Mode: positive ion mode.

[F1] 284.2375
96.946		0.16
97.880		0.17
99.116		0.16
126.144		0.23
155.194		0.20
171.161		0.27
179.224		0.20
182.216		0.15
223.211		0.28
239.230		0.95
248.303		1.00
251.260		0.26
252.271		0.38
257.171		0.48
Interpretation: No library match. Formula: undetermined. Precursor loses C5H7NO3 to 155.194. Small ions: 99.116 C7H15+. RT = 13.0 min

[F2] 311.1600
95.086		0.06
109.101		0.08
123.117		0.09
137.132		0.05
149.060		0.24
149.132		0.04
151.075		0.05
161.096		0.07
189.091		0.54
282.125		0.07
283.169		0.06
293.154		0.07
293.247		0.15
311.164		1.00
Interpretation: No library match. Tentative formulas, best first: C15H23N2O5+ 0.11; C13H28O6P+ 0.10. Small ions: 149.132 C11H17+, 137.132 C10H17+, 123.117 C9H15+, 109.101 C8H13+, 95.086 C7H11+. RT = 13.1 min

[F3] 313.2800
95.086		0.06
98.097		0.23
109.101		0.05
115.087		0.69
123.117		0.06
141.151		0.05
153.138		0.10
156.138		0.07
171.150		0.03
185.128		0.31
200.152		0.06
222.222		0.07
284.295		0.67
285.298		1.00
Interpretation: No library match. Formula: undetermined. Small ions: 98.097 C6H12N+, 95.086 C7H11+. RT = 20.2 min

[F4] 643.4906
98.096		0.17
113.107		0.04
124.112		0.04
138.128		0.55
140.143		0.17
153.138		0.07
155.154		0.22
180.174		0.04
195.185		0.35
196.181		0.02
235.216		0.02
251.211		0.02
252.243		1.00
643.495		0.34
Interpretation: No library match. Tentative formulas, best first: C35H67N2O8+ 0.11. Small ions: 155.154 C9H19N2+, 153.138 C9H17N2+, 140.143 C9H18N+, 138.128 C9H16N+, 98.096 C6H12N+. RT = 11.3 min

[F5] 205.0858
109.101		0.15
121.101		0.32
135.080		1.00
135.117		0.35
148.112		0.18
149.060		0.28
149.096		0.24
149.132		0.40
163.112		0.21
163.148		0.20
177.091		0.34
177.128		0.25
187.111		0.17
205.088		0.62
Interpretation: Best ion formula, uncertain: C12H13O3+. Confidence 0.71. RT = 18.7 min.
Fragment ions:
  121.101 C9H13+ (C3O3 lost)
  135.080 C9H11O+ (C3H2O2 lost)
  149.060 C9H9O2+ (C3H4O lost)
  149.096 C10H13O+ (C2O2 lost)
  177.091 C11H13O2+ (CO lost)
  205.088 C12H13O3+ precursor

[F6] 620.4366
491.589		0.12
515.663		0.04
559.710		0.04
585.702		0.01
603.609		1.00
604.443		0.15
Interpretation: Ion formula C32H62NO10+; adduct and structure open. This scan alone may not settle the call. Some main peaks are unassigned, so the spectrum may be mixed. RT = 14.0 min

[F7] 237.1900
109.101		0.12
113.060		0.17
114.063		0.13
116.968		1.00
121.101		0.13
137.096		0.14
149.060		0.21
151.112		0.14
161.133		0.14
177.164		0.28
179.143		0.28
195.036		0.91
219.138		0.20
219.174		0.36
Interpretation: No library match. Formula: undetermined. RT = 7.5 min

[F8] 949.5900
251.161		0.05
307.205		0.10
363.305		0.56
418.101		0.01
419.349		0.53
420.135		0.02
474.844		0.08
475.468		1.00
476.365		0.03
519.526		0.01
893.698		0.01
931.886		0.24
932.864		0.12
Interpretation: Best ion formula, uncertain: C56H87O8P2+. This scan alone may not settle the call. RT = 18.8 min

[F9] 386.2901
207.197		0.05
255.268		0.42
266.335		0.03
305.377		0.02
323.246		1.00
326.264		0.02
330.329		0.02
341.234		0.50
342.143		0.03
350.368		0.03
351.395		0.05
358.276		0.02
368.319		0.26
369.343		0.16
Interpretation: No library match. Tentative formulas, best first: C21H40NO5+ 0.58. If C21H40NO5+: fragment formulas: 341.234 C19H33O5+, 255.268 C17H35O+. Precursor loses C2H7N to 341.234. RT = 9.5 min

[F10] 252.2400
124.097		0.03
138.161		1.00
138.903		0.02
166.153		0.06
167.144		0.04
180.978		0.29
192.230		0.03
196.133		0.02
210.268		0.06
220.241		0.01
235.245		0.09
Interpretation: Best ion formula, uncertain: C17H31O+. What was isolated is the M+1 isotope of that ion. RT = 22.3 min

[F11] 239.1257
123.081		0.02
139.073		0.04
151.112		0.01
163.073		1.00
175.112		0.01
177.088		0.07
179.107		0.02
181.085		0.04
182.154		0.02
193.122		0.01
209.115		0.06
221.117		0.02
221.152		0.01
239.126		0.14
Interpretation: Best ion formula, uncertain: C11H20NaO4+. This spectrum alone may not be enough to confirm it. Confidence 0.59. RT = 4.4 min.
Fragment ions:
  163.073 C8H12NaO2+ (C3H8O2 lost)
  177.088 C9H14NaO2+ (C2H6O2 lost)
  209.115 C10H18NaO3+ (CH2O lost)
  239.126 C11H20NaO4+ precursor

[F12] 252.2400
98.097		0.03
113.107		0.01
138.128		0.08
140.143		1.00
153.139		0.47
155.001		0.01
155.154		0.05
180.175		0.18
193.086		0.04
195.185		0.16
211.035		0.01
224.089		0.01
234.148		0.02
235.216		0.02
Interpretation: Likely formula C15H29N3 ([M+H]+, ion C15H30N3+). Confidence 0.76. RT = 0.5 min.
Fragment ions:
  138.128 C9H16N+
  140.143 C9H18N+
  153.139 C9H17N2+ (C6H13N lost)
  155.154 C9H19N2+ (C6H11N lost)
  180.175 C12H22N+ (C3H8N2 lost)
  195.185 C12H23N2+ (C3H7N lost)

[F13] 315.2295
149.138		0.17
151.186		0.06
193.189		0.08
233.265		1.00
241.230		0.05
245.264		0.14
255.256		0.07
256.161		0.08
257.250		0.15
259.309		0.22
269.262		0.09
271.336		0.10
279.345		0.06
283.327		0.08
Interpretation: Best ion formula, uncertain: C19H32NaO2+. RT = 17.8 min

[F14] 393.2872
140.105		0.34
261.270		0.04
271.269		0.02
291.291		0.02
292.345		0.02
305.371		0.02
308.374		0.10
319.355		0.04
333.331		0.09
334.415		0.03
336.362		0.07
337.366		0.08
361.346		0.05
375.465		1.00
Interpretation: Best ion formula, uncertain: C21H37N4O3+. This scan alone may not settle the call. RT = 9.7 min

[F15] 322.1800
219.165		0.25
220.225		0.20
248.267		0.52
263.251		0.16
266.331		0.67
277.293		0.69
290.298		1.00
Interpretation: Best ion formula, uncertain: C14H24N7S+. RT = 8.7 min

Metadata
Organism or sample type: Homo sapiens
MS platform: LTQ Orbitrap Velos
Material: primary human airway epithelial cells
Method: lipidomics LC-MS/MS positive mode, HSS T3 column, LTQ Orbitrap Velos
Time: 24 h
Treatment: mock infection
Project: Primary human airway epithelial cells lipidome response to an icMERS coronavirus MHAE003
